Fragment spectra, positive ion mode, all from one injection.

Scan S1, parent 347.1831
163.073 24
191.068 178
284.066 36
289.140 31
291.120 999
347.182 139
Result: Best ion formula, uncertain: C18H28NaO5+. Confidence 0.68. Eluted at 127 s.
Peaks:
m/z 191.068 C9H12NaO3+
m/z 291.120 C14H20NaO5+ loss of C4H8
m/z 347.182 C18H28NaO5+ (precursor)

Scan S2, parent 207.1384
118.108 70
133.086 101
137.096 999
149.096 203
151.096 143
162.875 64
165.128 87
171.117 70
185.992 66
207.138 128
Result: Best ion formula, uncertain: C13H19O2+. A better scan would help confirm this. Confidence 0.69. Eluted at 233 s.
Peaks:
m/z 137.096 C9H13O+ loss of C4H6O
m/z 149.096 C10H13O+ loss of C3H6O
m/z 165.128 C11H17O+ loss of C2H2O
m/z 171.117 C13H15+ loss of 2 H2O
m/z 207.138 C13H19O2+ (precursor)

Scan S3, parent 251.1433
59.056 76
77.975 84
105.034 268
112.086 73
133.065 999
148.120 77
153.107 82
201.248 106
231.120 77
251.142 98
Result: Formula candidates: C18H19O+ (24% of fragment height). Eluted at 1126 s.

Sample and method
Organism or sample type: Dunaliella tertiolecta
Instrument: LTQ Orbitrap
Material: microalgal culture extract
Extract: ethyl acetate
Strain: CCAP 19-6B
Data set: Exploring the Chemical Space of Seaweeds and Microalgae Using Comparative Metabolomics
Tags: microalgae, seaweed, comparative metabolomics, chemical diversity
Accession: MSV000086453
